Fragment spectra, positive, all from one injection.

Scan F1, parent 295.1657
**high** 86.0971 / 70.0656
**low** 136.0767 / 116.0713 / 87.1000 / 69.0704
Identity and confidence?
[M+H]+ of C15H22N2O4; a weak lead is H-Leu-Tyr-OH, CC(C)CC(N)C(=O)NC(Cc1ccc(O)cc1)C(=O)O or something close to it. Likely class: Carboxylic acids and derivatives.
Chance of each structure for C15H22N2O4 [M+H]+: 0.37 H-Leu-Tyr-OH, CC(C)CC(N)C(=O)NC(Cc1ccc(O)cc1)C(=O)O | 0.07 Ile-Tyr, CCC(C)C(N)C(=O)NC(Cc1ccc(O)cc1)C(=O)O | 0.05 CC(C)CC(N)C(=O)OC(=O)C(N)Cc1ccc(O)cc1 | 0.51 none of these
Peaks: 70.0656: C4H8N+ | 86.0971: C5H12N+

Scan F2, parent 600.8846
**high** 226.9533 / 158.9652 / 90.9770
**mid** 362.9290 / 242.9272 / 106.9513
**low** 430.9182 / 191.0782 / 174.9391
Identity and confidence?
Likely inorganic or metal-containing ion.

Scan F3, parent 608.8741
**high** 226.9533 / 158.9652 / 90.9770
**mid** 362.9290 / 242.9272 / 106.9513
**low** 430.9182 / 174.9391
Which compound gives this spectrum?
Likely inorganic or metal-containing ion.

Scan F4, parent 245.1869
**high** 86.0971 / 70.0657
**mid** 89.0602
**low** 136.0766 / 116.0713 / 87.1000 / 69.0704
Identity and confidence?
[M+H]+ of C12H24N2O3; a weak lead is H-Leu-Ile-OH, CCC(C)C(NC(=O)C(N)CC(C)C)C(=O)O or something close to it.
Peaks: 70.0657: C4H8N+ | 86.0971: C5H12N+

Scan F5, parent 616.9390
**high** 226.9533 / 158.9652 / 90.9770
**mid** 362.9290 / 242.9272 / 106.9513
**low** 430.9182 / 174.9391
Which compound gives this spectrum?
Likely inorganic or metal-containing ion.

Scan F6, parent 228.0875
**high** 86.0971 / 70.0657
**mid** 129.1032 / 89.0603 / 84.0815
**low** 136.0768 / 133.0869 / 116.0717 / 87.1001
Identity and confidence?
Best ion formula, uncertain: C10H14NO5+. The call may need more than this one scan.

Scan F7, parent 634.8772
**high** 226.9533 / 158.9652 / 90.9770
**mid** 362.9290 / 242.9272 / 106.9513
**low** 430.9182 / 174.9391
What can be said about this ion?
Likely inorganic or metal-containing ion.

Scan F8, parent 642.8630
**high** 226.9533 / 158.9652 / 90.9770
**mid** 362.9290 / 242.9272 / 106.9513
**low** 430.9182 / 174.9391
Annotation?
Likely inorganic or metal-containing ion.

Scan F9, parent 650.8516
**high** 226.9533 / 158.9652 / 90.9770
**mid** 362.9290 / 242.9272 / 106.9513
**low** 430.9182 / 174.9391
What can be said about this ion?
Likely inorganic or metal-containing ion.

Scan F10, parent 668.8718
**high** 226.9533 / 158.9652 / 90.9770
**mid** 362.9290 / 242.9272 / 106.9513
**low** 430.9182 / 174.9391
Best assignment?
Likely inorganic or metal-containing ion.

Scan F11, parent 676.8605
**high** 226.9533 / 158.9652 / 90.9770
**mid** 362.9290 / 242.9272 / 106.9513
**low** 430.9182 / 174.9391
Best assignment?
Likely inorganic or metal-containing ion.

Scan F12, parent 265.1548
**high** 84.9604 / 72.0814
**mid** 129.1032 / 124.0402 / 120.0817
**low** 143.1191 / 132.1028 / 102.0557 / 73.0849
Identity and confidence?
Best ion formula, uncertain: C14H21N2O3+.
Chance of each structure for C14H20N2O3 [M+H]+: 0.47 Valylphenylalanine, CC(C)C(N)C(=O)NC(Cc1ccccc1)C(=O)O | 0.53 none of these
Peaks: 72.0814: C4H10N+ | 120.0817: C8H10N+ | 124.0402: C6H6NO2+ | 129.1032: C6H13N2O+

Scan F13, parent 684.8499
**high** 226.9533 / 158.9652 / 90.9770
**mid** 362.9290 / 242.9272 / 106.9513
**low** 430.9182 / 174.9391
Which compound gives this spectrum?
Likely inorganic or metal-containing ion.

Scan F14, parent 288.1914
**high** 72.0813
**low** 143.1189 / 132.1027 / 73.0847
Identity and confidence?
Ion C13H26N3O4+, likely [M+H]+ of C13H25N3O4; structure open.
Chance of each structure for C13H25N3O4 [M+H]+: 0.18 Val-Gly-Ile, CCC(C)C(NC(=O)CNC(=O)C(N)C(C)C)C(=O)O | 0.05 Ala-Val-Val, CC(N)C(=O)NC(C(=O)NC(C(=O)O)C(C)C)C(C)C | 0.04 Val-Ala-Val, CC(NC(=O)C(N)C(C)C)C(=O)NC(C(=O)O)C(C)C | 0.04 Val-Val-Ala, CC(NC(=O)C(NC(=O)C(N)C(C)C)C(C)C)C(=O)O | 0.69 none of these
Peaks: 72.0813: C4H10N+

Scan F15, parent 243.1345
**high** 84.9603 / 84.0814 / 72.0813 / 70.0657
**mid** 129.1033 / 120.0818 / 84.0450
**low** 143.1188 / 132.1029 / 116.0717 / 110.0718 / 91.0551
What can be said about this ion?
Best ion formula, uncertain: C11H19N2O4+.
Peaks: 70.0657: C4H8N+ | 72.0813: C4H10N+ | 84.0450: C4H6NO+ | 84.0814: C5H10N+

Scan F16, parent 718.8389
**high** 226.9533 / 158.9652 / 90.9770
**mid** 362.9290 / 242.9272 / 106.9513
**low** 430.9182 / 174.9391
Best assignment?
Probably not a sample metabolite as such: salt cluster ion, C10H10O20Na10K+.

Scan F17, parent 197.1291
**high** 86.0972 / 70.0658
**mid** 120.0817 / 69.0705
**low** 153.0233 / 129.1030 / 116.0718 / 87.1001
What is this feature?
Best ion formula, uncertain: C10H17N2O2+. The call may need more than this one scan.
Peaks: 69.0705: C5H9+ | 70.0658: C4H8N+ | 86.0972: C5H12N+ | 120.0817: C8H10N+ (loss of C2H7NO2) | 129.1030: C6H13N2O+ (loss of C4H4O)

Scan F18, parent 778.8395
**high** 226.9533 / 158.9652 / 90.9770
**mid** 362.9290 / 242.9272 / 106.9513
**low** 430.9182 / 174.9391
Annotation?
Probably not a sample metabolite as such: salt cluster ion, C10H15O21Na10K2+.

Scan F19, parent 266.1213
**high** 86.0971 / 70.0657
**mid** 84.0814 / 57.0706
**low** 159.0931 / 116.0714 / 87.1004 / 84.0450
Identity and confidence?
Best ion formula, uncertain: C14H20NO2S+. The call may need more than this one scan.
Chance of each structure for C14H20NO2S [M]+: 0.11 C[S+](C)CCCNC(=O)C=Cc1ccc(O)cc1 (in silico) | 0.89 none of these
Peaks: 57.0706: C4H9+ | 70.0657: C4H8N+ | 84.0450: C4H6NO+ | 84.0814: C5H10N+ | 86.0971: C5H12N+

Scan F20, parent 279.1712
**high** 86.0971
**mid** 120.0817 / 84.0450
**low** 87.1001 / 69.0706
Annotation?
Likely H-Ile-Phe, CCC(C)C(N)C(=O)NC(Cc1ccccc1)C(=O)O or a close isomer (C15H22N2O3, [M+H]+). Likely class: Carboxylic acids and derivatives.
Chance of each structure for C15H22N2O3 [M+H]+: 0.35 H-Ile-Phe, CCC(C)C(N)C(=O)NC(Cc1ccccc1)C(=O)O | 0.22 H-Leu-Phe-OH, CC(C)CC(N)C(=O)NC(Cc1ccccc1)C(=O)O | 0.43 none of these
Peaks: 84.0450: C4H6NO+ | 86.0971: C5H12N+ | 120.0817: C8H10N+

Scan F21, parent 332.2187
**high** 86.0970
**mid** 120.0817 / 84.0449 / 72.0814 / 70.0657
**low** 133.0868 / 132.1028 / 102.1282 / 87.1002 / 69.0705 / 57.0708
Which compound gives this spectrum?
[M+H]+ of C15H29N3O5; a weak lead is Marimastat, CNC(=O)C(NC(=O)C(CC(C)C)C(O)C(=O)NO)C(C)(C)C or something close to it.
Chance of each structure for C15H29N3O5 [M+H]+: 0.44 Marimastat, CNC(=O)C(NC(=O)C(CC(C)C)C(O)C(=O)NO)C(C)(C)C | 0.56 none of these
Peaks: 70.0657: C4H8N+ | 72.0814: C4H10N+ | 84.0449: C4H6NO+ | 86.0970: C5H12N+ | 120.0817: C8H10N+ | 133.0868: C6H13O3+

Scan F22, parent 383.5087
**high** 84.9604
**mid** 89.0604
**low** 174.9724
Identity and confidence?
Likely inorganic or metal-containing ion.

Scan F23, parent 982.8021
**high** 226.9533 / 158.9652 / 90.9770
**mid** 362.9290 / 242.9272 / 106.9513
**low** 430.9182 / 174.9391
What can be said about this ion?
Probably not a sample metabolite as such: salt cluster ion, C13H18O27Na13K2+.

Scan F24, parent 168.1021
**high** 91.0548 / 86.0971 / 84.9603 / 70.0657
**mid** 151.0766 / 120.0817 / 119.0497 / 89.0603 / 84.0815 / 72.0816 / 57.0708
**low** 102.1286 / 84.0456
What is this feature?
Best ion formula, uncertain: C9H14NO2+.
Chance of each structure for C9H13NO2 [M+H]+: 0.17 Deoxyepinephrine, CNCCc1ccc(O)c(O)c1 | 0.04 5-(2-Aminoethyl)-2-methoxyphenol, COc1ccc(CCN)cc1O | 0.79 none of these
Peaks: 57.0708: C4H9+ | 70.0657: C4H8N+ (loss of C5H6O2) | 72.0816: C4H10N+ (loss of C5H4O2) | 84.0815: C5H10N+ (loss of C4H4O2) | 86.0971: C5H12N+ (loss of C4H2O2) | 91.0548: C7H7+ (loss of C2H7NO2) | 119.0497: C8H7O+ (loss of CH7NO) | 120.0817: C8H10N+ (loss of CH4O2)

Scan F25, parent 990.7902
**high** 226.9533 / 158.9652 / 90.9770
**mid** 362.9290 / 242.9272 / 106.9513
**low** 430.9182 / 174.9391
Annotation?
Probably not a sample metabolite as such: salt cluster ion, C11H18O29P2Na12K+.

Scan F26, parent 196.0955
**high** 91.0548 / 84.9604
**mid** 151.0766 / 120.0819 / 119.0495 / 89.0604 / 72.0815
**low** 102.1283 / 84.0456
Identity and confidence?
Best ion formula, uncertain: C10H14NO3+. Much of the strong signal is not assigned to this ion.

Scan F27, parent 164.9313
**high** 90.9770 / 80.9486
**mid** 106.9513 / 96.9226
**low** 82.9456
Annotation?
Likely inorganic or metal-containing ion.

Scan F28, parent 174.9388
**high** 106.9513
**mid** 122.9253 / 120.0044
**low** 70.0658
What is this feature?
Likely inorganic or metal-containing ion.

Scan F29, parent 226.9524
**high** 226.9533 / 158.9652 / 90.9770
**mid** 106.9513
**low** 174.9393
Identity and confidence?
Likely inorganic or metal-containing ion.
